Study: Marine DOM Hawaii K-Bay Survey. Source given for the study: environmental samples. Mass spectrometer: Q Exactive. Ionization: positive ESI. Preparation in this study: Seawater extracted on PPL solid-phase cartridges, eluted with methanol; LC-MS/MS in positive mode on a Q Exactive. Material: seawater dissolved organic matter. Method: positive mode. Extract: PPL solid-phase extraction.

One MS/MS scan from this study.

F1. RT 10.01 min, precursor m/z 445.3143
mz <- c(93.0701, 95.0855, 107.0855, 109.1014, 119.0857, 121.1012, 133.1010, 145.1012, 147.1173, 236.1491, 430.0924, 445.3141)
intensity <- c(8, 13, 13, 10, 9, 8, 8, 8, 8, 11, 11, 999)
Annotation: Best ion formula, uncertain: C22H46NaO7+. This ion alone may not settle the call. Estimated probability 0.69.
Peaks:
- 93.0701 C7H9+
- 95.0855 C7H11+
- 107.0855 C8H11+
- 109.1014 C8H13+
- 119.0857 C9H11+
- 121.1012 C9H13+
- 133.1010 C10H13+
- 145.1012 C11H13+
- 147.1173 C11H15+
- 445.3141 precursor
